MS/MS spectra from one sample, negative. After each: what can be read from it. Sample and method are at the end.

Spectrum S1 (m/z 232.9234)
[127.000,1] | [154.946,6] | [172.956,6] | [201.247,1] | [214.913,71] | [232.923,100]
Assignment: Likely inorganic or metal-containing ion. RT 6.1 min. Collision energy 30.

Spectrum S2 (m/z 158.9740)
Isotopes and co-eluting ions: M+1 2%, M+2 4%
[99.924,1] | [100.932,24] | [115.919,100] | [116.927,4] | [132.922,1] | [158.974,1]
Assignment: Likely inorganic or metal-containing ion. RT 6.1 min. Collision energy 30.

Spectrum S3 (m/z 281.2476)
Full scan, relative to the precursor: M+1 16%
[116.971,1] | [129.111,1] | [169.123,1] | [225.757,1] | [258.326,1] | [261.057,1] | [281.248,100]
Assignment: Ion formula probably C18H33O2-. Possibly formed in the source. RT 6.2 min. Collision energy 30.

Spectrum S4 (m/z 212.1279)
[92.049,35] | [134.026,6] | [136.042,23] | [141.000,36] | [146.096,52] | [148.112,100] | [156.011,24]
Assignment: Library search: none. Formula: undetermined. Precursor loses CH2O2 + H2O to 148.112. The spectrum may be mixed. RT 6.2 min. Collision energy 30.

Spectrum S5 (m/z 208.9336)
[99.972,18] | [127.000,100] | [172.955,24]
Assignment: Likely inorganic or metal-containing ion. A better scan would help confirm this. RT 6.3 min. Collision energy 30.

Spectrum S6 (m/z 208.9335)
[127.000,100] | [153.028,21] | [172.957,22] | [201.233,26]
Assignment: Likely inorganic or metal-containing ion. A better scan would help confirm this. RT 6.3 min. Collision energy 30.

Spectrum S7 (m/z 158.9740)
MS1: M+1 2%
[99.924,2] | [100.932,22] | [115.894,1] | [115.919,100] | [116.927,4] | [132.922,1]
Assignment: Likely inorganic or metal-containing ion. RT 6.2 min. Collision energy 30.

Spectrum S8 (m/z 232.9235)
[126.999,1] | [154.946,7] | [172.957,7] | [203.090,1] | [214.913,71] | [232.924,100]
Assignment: Likely inorganic or metal-containing ion. RT 6.2 min. Collision energy 30.

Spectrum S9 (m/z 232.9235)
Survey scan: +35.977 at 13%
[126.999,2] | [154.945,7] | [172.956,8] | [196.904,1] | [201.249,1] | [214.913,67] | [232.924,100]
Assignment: Likely inorganic or metal-containing ion. RT 6.3 min. Collision energy 30.

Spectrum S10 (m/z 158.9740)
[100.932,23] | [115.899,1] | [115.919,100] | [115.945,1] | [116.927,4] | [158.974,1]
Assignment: Likely inorganic or metal-containing ion. RT 6.2 min. Collision energy 30.

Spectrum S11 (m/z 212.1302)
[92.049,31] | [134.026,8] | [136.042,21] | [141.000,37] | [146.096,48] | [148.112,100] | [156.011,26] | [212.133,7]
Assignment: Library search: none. Formula: undetermined. The spectrum may be mixed. RT 6.3 min. Collision energy 30.

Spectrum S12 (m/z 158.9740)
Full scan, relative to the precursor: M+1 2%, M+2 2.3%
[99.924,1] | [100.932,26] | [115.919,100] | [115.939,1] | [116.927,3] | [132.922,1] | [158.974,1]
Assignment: Likely inorganic or metal-containing ion. RT 6.4 min. Collision energy 30.

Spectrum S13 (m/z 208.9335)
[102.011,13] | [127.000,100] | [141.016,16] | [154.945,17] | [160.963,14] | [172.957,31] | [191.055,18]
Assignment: Likely inorganic or metal-containing ion. A better scan would help confirm this. RT 6.2 min. Collision energy 30.

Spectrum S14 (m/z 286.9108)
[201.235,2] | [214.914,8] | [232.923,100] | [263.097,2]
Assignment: Likely inorganic or metal-containing ion. RT 6.2 min. Collision energy 30.

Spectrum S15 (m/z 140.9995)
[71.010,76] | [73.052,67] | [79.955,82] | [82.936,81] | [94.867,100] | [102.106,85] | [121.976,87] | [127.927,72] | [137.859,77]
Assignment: Likely inorganic or metal-containing ion. The spectrum may be mixed. RT 6.2 min. Collision energy 30.

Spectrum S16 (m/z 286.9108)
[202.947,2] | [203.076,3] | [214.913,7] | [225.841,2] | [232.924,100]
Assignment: Likely inorganic or metal-containing ion. A better scan would help confirm this. RT 6.3 min. Collision energy 30.

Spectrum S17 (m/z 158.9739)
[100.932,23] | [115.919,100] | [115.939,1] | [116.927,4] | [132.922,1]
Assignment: Likely inorganic or metal-containing ion. RT 6.3 min. Collision energy 30.

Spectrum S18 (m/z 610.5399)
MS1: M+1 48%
[251.237,10] = C17H31O- | [268.263,9] = C17H34NO- | [294.279,37] = C19H36NO- | [344.168,6] | [362.393,6] | [441.845,6] | [549.403,7] | [550.518,100] = C35H68NO3- (C2H4O2 lost)
Assignment: Probably Cer 35:1;O2, C35H69NO3, as [M+CH3COO]-. This ion alone may not settle the call. RT 6.1 min. Collision energy 30.

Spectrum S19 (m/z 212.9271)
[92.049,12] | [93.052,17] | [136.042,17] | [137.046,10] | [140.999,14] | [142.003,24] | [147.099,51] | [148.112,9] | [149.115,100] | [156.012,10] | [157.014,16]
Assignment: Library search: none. Formula: undetermined. The spectrum may be mixed. RT 6.2 min. Collision energy 30.

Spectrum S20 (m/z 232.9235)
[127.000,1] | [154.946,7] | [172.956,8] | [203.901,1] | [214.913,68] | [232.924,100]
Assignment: Likely inorganic or metal-containing ion. RT 6.3 min. Collision energy 30.

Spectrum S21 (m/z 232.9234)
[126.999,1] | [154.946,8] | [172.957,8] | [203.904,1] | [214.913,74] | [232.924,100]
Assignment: Likely inorganic or metal-containing ion. RT 6.3 min. Collision energy 30.

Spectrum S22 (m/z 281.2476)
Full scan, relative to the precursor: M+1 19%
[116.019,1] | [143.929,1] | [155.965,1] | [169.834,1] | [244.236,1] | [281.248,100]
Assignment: Ion formula C18H33O2-; adduct and structure open. Possibly formed in the source. RT 6.3 min. Collision energy 30.

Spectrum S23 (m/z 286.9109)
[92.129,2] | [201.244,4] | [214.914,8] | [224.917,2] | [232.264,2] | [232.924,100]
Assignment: Likely inorganic or metal-containing ion. A better scan would help confirm this. RT 6.2 min. Collision energy 30.

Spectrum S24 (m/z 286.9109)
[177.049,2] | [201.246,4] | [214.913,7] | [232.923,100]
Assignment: Likely inorganic or metal-containing ion. A better scan would help confirm this. RT 6.1 min. Collision energy 30.

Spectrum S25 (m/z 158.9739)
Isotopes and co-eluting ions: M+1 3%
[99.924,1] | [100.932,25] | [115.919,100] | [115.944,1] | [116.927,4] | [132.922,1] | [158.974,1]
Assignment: Likely inorganic or metal-containing ion. RT 6.2 min. Collision energy 30.

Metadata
Organism or sample type: Homo sapiens
MS platform: Thermo Q Exactive Plus Orbitrap
Sample: method: CSH, negative mode; material: jejunum lumen supernatant; time: time point 10; factor: Time point 10
Title: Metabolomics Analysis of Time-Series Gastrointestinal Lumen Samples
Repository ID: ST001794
